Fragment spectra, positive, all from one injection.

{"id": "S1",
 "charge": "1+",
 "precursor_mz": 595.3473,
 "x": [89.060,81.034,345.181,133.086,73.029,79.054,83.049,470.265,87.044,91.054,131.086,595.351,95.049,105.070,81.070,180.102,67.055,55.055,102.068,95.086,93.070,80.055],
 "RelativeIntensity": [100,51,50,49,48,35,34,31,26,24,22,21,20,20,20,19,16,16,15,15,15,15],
 "assignment": ["C4H9O2+","C5H5O+","","","C3H5O2+","C6H7+","C5H7O+","","C4H7O2+","C7H7+","C10H11+","C32H51O10+ (precursor)","C6H7O+","C8H9+","C6H9+","","C5H7+","C4H7+","","C7H11+","C7H9+",""]}
Annotation: Ion formula probably C32H51O10+. Another ion of the same compound would help confirm this. Retention 269 s.

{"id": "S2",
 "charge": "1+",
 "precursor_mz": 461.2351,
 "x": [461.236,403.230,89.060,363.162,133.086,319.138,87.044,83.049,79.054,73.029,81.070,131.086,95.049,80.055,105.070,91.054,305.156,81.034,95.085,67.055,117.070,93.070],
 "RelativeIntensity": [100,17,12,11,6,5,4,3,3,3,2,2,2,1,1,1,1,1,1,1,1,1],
 "assignment": ["C20H38NaO10+ (precursor)","C18H36NaO8+ (loss of C2H2O2)","C4H9O2+","C14H28NaO9+ (loss of C6H10O)","","C14H23O8+","C4H7O2+","C5H7O+","C6H7+","C3H5O2+","C6H9+","C10H11+","C6H7O+","","C8H9+","C7H7+","","C5H5O+","C7H11+","C5H7+","C9H9+","C7H9+"]}
Annotation: Ion formula probably C20H38NaO10+. Retention 270 s.
Structure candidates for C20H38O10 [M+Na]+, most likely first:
18% CCCCCC(=O)OCCOCCOCCOCCOCCOCCOCC(=O)O
82% none of these

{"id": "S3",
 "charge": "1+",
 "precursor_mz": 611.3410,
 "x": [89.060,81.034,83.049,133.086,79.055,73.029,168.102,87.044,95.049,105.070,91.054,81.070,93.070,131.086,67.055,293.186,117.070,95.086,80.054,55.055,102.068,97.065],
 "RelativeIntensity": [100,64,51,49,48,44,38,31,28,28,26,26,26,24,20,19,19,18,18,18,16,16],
 "assignment": ["","C5H5O+","C5H7O+","","C6H7+","C3H5O2+","C9H14NO2+","C4H7O2+","C6H7O+","C8H9+","C7H7+","C6H9+","C7H9+","C10H11+","C5H7+","C16H25N2O3+","C9H9+","C7H11+","","C4H7+","","C6H9O+"]}
Annotation: Ion formula probably C33H47N4O7+. This scan alone may not settle the call. Retention 272 s.

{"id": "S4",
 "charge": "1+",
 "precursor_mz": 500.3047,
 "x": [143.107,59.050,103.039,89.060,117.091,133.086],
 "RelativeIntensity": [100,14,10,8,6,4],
 "assignment": ["C8H15O2+","C3H7O+","C4H7O3+","C4H9O2+","C6H13O2+",""]}
Annotation: Tentatively CCCCCC(=O)OCCOCCOCCOCCOCCOCCOCCOCC(=O)O (C22H42O11, [M+NH4]+). Class: Carboxylic acids and derivatives. Retention 272 s.
Structure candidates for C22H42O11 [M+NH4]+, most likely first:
52% CCCCCC(=O)OCCOCCOCCOCCOCCOCCOCCOCC(=O)O
48% none of these

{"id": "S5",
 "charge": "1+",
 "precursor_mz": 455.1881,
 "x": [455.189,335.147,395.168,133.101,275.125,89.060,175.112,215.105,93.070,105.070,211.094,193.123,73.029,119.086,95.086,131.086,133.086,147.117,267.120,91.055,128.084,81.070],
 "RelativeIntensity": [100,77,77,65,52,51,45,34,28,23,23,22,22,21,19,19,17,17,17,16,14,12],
 "assignment": ["C20H32NaO10+ (precursor)","C16H24NaO6+","C18H28NaO8+ (loss of C2H4O2)","","C14H20NaO4+","C4H9O2+","C12H15O+","C12H16NaO2+","C7H9+","C8H9+","C9H16NaO4+","C12H17O2+","C3H5O2+","C9H11+","C7H11+","C10H11+","","C11H15+","C12H20NaO5+","C7H7+","","C6H9+"]}
Annotation: Ion C20H32NaO10+, likely [M+Na]+ of C20H32O10; structure open. Retention 273 s.
Structure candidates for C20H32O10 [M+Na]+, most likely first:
20% 5,6,7,8-tetraacetyloxydodecanoic acid, CCCCC(OC(C)=O)C(OC(C)=O)C(OC(C)=O)C(CCCC(=O)O)OC(C)=O
80% none of these

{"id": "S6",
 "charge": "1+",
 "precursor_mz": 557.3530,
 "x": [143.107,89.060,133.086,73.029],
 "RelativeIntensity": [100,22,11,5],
 "assignment": ["C8H15O2+ from *CCOC(=O)CCCCC","C4H9O2+ from *CCOCCO","","C3H5O2+"]}
Annotation: Likely CCCCCC(=O)OCCOCCOCCOCCOCCOCCOCCOCCOCCOCCO (C26H52O12, [M+H]+). Class: Fatty Acyls. Retention 274 s.
Structure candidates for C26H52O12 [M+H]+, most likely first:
74% CCCCCC(=O)OCCOCCOCCOCCOCCOCCOCCOCCOCCOCCO
26% none of these

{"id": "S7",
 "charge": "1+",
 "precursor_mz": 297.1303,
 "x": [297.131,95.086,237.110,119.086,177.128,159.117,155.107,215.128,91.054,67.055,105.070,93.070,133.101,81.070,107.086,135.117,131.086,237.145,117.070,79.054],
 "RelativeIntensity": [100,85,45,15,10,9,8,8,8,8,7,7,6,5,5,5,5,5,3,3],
 "assignment": ["C13H22NaO6+ (precursor)","C7H11+","C11H18NaO4+ (loss of C2H4O2)","C9H11+","C12H17O+","C12H15+","C9H15O2+","C11H19O4+ (loss of C2H3NaO2)","C7H7+","C5H7+","C8H9+","C7H9+","","C6H9+","C8H11+","C10H15+","C10H11+","","C9H9+","C6H7+"]}
Annotation: Ion C13H22NaO6+, likely [M+Na]+ of C13H22O6; structure open. Retention 274 s.
Structure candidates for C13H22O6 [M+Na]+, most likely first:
5% (3,5-diacetyloxy-2,4-dimethylpentyl) acetate, CC(=O)OCC(C)C(OC(C)=O)C(C)COC(C)=O
5% 2,2-bis(acetyloxymethyl)pentyl acetate, CCCC(COC(C)=O)(COC(C)=O)COC(C)=O
4% 4,7-diacetyloxyheptyl acetate, CC(=O)OCCCC(CCCOC(C)=O)OC(C)=O
86% none of these

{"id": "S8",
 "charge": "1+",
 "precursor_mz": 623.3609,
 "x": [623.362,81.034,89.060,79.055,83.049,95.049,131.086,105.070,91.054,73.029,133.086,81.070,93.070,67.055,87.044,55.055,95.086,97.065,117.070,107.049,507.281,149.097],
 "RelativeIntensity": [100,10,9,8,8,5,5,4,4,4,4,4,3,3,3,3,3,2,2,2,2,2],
 "assignment": ["C28H56NaO13+ (precursor)","C5H5O+","C4H9O2+","C6H7+","C5H7O+","C6H7O+","C10H11+","C8H9+","C7H7+","C3H5O2+","","C6H9+","C7H9+","C5H7+","C4H7O2+","C4H7+","C7H11+","C6H9O+","C9H9+","C7H7O+","","C10H13O+"]}
Annotation: Ion C28H56NaO13+, likely [M+Na]+ of C28H56O13; structure open. Another ion of the same compound would help confirm this. Retention 275 s.

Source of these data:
Organism or sample type: Homo sapiens
Instrument: Q Exactive
Preparation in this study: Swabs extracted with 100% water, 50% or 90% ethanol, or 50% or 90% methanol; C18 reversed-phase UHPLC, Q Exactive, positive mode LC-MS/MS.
Sample metadata: method: C18 RP-UHPLC Q Exactive positive; extract: 90% ethanol; swab type: S1; material: feces
Title: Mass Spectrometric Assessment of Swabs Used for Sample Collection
Keywords: Swab, metabolomics, GNPS, feces
